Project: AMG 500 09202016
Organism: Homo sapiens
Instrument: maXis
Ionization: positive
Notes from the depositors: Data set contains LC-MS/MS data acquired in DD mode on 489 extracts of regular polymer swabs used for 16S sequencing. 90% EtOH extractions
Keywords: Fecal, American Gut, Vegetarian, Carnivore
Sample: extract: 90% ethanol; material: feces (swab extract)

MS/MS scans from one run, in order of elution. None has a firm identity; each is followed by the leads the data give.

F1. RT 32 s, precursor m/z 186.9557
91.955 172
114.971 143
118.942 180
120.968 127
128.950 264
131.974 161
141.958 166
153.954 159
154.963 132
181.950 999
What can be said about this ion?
Reads as inorganic or metal-containing ion. A better scan would help confirm this. Confidence 0.78.

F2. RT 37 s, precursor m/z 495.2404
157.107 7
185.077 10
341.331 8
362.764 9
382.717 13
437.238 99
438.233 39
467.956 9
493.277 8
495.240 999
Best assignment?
Ion formula probably C20H40NaO12+. A better scan would help confirm this. Confidence 0.66.
Peak assignments: 185.077 = C7H14NaO4+; 495.240 = C20H40NaO12+ (precursor)

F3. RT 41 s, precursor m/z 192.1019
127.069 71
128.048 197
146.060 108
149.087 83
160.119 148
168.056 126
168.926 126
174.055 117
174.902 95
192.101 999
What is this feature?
Ion formula probably C11H14NO2+.

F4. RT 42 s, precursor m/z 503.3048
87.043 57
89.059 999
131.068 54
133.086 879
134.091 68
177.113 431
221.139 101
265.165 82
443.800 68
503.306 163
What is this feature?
[M+H]+ of C22H46O12, probably undecaethylene glycol, OCCOCCOCCOCCOCCOCCOCCOCCOCCOCCOCCO. A better scan would help confirm this. Confidence 0.78.
Peak assignments: 87.043 = C4H7O2+; 89.059 = C4H9O2+; 133.086 = C6H13O3+; 221.139 = C10H21O5+; 265.165 = C12H25O6+; 503.306 = C22H47O12+ (precursor)
Ranked candidates for C22H46O12 [M+H]+: undecaethylene glycol, OCCOCCOCCOCCOCCOCCOCCOCCOCCOCCOCCO (0.78); something else (0.22)

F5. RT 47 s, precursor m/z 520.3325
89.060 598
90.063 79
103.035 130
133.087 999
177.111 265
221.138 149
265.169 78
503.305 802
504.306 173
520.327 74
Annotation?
Composition C22H50NO12+; not identified further. Confidence 1.00.
Peak assignments: 89.060 = C4H9O2+; 177.111 = C8H17O4+; 221.138 = C10H21O5+; 503.305 = C22H47O12+ (NH3 lost); 520.327 = C22H50NO12+ (precursor)

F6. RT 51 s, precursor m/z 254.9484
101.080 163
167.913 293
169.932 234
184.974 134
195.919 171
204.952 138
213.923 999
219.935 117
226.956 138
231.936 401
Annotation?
Ion formula probably C7H6Cl3N2O2+.

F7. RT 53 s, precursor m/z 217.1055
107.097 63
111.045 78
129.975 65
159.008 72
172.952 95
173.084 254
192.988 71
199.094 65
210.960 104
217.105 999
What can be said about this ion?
Composition C10H17O5+; not identified further. A better scan would help confirm this.

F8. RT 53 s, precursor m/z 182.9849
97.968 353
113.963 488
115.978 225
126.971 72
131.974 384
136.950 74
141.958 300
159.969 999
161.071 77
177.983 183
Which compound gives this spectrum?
Reads as inorganic or metal-containing ion. Confidence 0.80.

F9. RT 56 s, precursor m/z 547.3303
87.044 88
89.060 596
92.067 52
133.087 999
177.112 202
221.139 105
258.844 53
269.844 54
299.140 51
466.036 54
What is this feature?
[M+H]+ of C24H50O13, probably dodecaethylene glycol, OCCOCCOCCOCCOCCOCCOCCOCCOCCOCCOCCOCCO. Confidence 0.83.
Peak assignments: 87.044 = C4H7O2+; 89.060 = C4H9O2+; 133.087 = C6H13O3+; 177.112 = C8H17O4+; 221.139 = C10H21O5+
Ranked candidates for C24H50O13 [M+H]+: dodecaethylene glycol, OCCOCCOCCOCCOCCOCCOCCOCCOCCOCCOCCOCCO (0.83); OCCOCCOCCOCCOCCOCCCCOCCOCCOCCOCCOCCOO (0.05); something else (0.12)

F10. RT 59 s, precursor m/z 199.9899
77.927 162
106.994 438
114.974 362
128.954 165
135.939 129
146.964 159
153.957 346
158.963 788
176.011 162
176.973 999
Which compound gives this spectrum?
Reads as inorganic or metal-containing ion. A better scan would help confirm this. Confidence 0.77.

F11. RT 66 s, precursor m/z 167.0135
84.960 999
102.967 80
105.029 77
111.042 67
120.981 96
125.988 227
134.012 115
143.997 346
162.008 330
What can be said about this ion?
Reads as inorganic or metal-containing ion. Confidence 0.80.

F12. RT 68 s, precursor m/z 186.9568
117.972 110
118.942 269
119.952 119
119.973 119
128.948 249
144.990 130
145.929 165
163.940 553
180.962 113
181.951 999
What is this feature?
Reads as inorganic or metal-containing ion. Confidence 0.80.

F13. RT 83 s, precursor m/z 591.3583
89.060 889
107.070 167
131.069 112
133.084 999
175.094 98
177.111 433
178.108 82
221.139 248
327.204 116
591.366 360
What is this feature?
Composition C26H55O14+; not identified further. Class: Organooxygen compounds. A better scan would help confirm this. Confidence 0.96.
Peak assignments: 89.060 = C4H9O2+; 107.070 = C4H11O3+; 131.069 = C6H11O3+; 177.111 = C8H17O4+; 221.139 = C10H21O5+

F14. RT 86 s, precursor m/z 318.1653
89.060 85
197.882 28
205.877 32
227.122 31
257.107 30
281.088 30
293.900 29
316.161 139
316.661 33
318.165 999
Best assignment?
Ion formula probably C16H25NNaO4+. This ion alone may not settle the call.

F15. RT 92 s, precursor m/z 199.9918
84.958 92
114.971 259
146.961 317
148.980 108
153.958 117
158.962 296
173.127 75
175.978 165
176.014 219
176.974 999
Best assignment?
Reads as inorganic or metal-containing ion. Confidence 0.80.

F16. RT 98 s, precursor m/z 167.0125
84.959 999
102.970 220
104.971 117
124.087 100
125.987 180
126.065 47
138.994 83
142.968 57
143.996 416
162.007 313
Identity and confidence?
Likely calcium adduct ion: CaC5H7N2O2+. Confidence 0.89.

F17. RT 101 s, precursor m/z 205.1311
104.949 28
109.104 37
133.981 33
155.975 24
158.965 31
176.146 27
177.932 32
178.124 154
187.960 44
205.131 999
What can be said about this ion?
Composition C10H18N2NaO+; not identified further. A better scan would help confirm this.

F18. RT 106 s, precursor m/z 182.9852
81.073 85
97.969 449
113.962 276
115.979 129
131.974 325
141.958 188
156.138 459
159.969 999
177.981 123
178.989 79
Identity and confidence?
Reads as inorganic or metal-containing ion. Confidence 0.80.

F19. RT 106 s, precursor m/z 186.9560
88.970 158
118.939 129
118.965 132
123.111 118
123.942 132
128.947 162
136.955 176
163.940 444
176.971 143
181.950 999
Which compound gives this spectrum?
Reads as inorganic or metal-containing ion. A better scan would help confirm this. Confidence 0.78.

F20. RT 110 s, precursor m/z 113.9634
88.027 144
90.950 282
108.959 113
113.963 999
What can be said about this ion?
Likely iron adduct ion: FeC2H4NO+. A better scan would help confirm this. Confidence 0.93.

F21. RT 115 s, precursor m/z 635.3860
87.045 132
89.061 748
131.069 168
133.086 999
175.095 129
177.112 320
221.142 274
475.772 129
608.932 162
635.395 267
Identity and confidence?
[M+H]+ of C28H58O15, probably HO-PEG14-OH, OCCOCCOCCOCCOCCOCCOCCOCCOCCOCCOCCOCCOCCOCCO. Class: Organooxygen compounds. Confidence 0.83.
Peak assignments: 87.045 = C4H7O2+; 89.061 = C4H9O2+; 133.086 = C6H13O3+; 177.112 = C8H17O4+
Ranked candidates for C28H58O15 [M+H]+: HO-PEG14-OH, OCCOCCOCCOCCOCCOCCOCCOCCOCCOCCOCCOCCOCCOCCO (0.83); something else (0.17)

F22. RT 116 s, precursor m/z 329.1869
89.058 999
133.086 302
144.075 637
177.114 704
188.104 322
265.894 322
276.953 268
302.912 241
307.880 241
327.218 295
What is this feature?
Ion formula probably C19H25N2O3+. A better scan would help confirm this. Much of the strong signal is not assigned to this ion.

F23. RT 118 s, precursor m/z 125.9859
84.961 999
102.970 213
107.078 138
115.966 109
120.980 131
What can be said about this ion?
Likely calcium adduct ion: CaC3H4NO2+. Confidence 0.89.

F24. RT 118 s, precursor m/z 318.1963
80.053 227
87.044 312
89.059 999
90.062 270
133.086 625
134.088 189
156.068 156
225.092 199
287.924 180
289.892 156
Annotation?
No annotation.

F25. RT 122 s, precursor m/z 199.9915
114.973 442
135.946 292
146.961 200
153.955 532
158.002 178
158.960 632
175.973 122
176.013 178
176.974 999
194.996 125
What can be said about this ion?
Reads as inorganic or metal-containing ion. Confidence 0.80.

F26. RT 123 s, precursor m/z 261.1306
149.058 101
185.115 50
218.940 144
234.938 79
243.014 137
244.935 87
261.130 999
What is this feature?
Composition C10H22NaO6+; not identified further. This ion alone may not settle the call.

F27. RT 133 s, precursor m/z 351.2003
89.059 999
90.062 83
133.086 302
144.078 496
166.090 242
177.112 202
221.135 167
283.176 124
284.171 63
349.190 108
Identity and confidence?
Ion formula probably C16H31O8+. A better scan would help confirm this. Confidence 0.67.
Peak assignments: 89.059 = C4H9O2+; 133.086 = C6H13O3+; 177.112 = C8H17O4+; 283.176 = C12H27O7+ (C4H4O lost)
Ranked candidates for C16H30O8 [M+H]+: OCCOCCOCCOCC#CCOCCOCCOCCO (0.06); C#COCCOCCOCCOCCOCCOCCOCCO (0.04); something else (0.90)

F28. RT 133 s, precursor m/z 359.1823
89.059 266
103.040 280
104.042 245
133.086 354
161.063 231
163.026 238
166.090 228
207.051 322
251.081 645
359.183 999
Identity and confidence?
No annotation.

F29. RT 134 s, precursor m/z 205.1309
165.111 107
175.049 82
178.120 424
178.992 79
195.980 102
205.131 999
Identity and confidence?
Ion C10H18N2NaO+, likely [M+Na]+ of C10H18N2O; structure open. This ion alone may not settle the call. Confidence 0.82.
Peak assignments: 178.120 = C9H17NNaO+ (HCN lost); 205.131 = C10H18N2NaO+ (precursor)

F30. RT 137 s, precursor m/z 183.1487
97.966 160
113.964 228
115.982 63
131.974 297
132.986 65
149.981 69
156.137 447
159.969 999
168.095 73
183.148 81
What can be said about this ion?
Composition C10H19N2O+; not identified further. A better scan would help confirm this. Much of the strong signal is not assigned to this ion.

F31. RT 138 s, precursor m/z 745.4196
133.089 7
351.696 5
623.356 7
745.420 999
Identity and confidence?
Ion formula probably C32H66NaO17+. This ion alone may not settle the call.

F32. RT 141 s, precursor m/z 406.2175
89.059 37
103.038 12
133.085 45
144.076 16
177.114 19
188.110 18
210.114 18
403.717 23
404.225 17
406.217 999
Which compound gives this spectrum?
No annotation.

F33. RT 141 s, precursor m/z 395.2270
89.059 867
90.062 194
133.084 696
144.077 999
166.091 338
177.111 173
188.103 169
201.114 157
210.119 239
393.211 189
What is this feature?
Ion formula probably C18H35O9+. A better scan would help confirm this.

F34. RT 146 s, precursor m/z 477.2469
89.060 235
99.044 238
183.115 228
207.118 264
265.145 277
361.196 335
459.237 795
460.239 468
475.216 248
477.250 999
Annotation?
Ion formula probably C26H37O8+. A better scan would help confirm this.
